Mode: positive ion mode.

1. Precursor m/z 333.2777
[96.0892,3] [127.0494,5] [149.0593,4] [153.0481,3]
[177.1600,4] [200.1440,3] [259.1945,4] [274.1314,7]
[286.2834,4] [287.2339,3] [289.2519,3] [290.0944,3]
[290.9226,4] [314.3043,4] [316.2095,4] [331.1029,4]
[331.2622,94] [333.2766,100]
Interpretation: Ion formula C20H38NaO2+; adduct and structure open. Another ion of the same compound would help confirm this. Retention time: 0.9 min.

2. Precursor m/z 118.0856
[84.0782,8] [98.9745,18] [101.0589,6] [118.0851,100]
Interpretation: Ion formula probably C5H12NO2+. This scan alone may not settle the call. Retention time: 0.9 min.

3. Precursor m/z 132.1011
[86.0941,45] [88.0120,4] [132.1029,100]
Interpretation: Ion formula C6H14NO2+; adduct and structure open. This scan alone may not settle the call. Retention time: 0.9 min.

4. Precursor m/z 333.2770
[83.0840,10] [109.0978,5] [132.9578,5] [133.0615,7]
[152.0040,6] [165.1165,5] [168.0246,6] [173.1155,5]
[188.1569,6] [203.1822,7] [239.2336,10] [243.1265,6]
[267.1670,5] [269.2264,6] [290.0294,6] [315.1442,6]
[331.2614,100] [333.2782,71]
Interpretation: Ion formula C20H38NaO2+; adduct and structure open. Another ion of the same compound would help confirm this. Retention time: 0.9 min.

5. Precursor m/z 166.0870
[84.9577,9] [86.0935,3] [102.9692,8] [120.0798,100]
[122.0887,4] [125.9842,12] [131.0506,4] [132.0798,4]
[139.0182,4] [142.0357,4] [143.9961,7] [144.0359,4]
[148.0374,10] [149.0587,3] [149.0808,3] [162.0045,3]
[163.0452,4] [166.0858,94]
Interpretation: [M+H]+ of C9H11NO2, probably Phenylalanine, NC(Cc1ccccc1)C(=O)O. This scan alone may not settle the call. Retention time: 0.9 min.
Candidates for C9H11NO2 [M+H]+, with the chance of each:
Phenylalanine, NC(Cc1ccccc1)C(=O)O 0.77
not listed 0.23
Fragment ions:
120.0798 C8H10N+ phenylalanine immonium
166.0858 C9H12NO2+ (precursor)

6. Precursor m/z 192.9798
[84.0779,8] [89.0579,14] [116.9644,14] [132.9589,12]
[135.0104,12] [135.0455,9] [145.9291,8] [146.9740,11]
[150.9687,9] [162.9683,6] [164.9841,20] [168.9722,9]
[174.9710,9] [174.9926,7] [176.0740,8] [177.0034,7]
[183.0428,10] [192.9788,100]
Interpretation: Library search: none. No formula scored well. Mass differences fit CO to 164.9841, C2H2O to 150.9687, CH2O2 to 146.9740, C2H4O2 to 132.9589. Retention time: 0.9 min.

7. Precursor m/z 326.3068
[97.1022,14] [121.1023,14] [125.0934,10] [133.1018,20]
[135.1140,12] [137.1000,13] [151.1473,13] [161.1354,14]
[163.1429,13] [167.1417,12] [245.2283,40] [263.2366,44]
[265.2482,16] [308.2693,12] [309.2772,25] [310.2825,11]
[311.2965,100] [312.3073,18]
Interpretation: Ion formula C20H40NO2+; adduct and structure open. This scan alone may not settle the call. Retention time: 0.9 min.

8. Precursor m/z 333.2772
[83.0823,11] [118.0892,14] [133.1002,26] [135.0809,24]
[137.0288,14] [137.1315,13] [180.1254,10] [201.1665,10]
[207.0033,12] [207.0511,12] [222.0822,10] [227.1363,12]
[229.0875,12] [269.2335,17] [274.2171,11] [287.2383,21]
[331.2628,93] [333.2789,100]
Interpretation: Ion formula C20H38NaO2+; adduct and structure open. Another ion of the same compound would help confirm this. Retention time: 0.9 min.

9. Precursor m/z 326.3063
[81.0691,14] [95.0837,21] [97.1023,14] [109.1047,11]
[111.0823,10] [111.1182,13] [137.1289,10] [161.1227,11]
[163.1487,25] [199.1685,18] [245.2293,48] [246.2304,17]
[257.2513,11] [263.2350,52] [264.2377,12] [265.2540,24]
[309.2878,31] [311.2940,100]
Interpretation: Ion formula C20H40NO2+; adduct and structure open. Retention time: 1.0 min.

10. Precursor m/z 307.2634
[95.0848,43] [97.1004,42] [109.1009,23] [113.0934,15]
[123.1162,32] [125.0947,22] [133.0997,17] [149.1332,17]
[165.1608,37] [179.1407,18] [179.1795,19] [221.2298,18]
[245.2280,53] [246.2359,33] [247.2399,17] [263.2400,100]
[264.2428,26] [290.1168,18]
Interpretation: Ion formula C20H35O2+; adduct and structure open. Retention time: 1.0 min.

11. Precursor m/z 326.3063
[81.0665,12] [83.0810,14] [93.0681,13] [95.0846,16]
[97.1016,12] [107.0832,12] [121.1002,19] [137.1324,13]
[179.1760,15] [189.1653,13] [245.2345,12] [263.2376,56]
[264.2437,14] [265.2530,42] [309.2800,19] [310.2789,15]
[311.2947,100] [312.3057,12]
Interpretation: Ion formula C20H40NO2+; adduct and structure open. Retention time: 1.0 min.

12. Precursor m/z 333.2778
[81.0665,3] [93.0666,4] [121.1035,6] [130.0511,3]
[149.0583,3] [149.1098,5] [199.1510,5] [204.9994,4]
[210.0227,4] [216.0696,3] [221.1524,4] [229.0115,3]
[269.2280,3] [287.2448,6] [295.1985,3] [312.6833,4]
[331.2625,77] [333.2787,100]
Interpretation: Ion formula C20H38NaO2+; adduct and structure open. Another ion of the same compound would help confirm this. Retention time: 1.0 min.

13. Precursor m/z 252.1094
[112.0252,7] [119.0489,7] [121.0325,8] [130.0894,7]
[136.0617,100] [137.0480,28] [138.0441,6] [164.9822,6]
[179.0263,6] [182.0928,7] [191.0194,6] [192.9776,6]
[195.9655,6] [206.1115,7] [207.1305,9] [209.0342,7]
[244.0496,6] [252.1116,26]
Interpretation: Tentatively cordycepin, Nc1ncnc2c1ncn2C1OC(CO)CC1O or a related isomer (C10H13N5O3, [M+H]+). Retention time: 1.0 min.
Candidates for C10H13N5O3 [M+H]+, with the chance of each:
cordycepin, Nc1ncnc2c1ncn2C1OC(CO)CC1O 0.34
5'-deoxyadenosine, CC1OC(n2cnc3c(N)ncnc32)C(O)C1O 0.05
Oxetanocin A, Nc1ncnc2c1ncn2C1OC(CO)C1CO 0.03
not listed 0.58
Fragment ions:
136.0617 C5H6N5+ (C5H8O3 lost)
137.0480 C7H7NO2+•
182.0928 C8H12N3O2+ (C2H2N2O lost)
252.1116 C10H14N5O3+ (precursor)

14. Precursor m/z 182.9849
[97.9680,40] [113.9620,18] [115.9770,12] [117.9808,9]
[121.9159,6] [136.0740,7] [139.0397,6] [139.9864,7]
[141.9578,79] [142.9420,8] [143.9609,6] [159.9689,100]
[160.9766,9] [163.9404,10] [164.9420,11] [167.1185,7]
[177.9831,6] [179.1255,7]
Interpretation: Reads as inorganic or metal-containing ion. Retention time: 1.0 min.

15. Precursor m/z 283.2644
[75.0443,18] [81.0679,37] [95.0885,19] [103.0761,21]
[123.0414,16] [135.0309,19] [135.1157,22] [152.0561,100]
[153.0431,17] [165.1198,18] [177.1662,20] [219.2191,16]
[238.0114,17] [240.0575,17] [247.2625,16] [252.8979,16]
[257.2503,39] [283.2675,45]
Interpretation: Ion formula C18H35O2+; adduct and structure open. This scan alone may not settle the call. Much of the strong signal is not assigned to this ion. Retention time: 1.0 min.

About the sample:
Organism: Mus musculus
Instrument: maXis
Study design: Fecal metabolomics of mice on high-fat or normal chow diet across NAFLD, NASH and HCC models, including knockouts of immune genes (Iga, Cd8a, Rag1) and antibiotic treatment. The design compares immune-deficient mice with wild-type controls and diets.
Genotype: Iga knockout
Health: NASH, adenomas, no IgA
Strain: C57Bl/6
Time: 11 months
Method: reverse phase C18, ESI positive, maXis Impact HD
Treatment: normal chow diet
Material: feces
Antibiotics: none
Extract: ethanol-water (9:1)
Title: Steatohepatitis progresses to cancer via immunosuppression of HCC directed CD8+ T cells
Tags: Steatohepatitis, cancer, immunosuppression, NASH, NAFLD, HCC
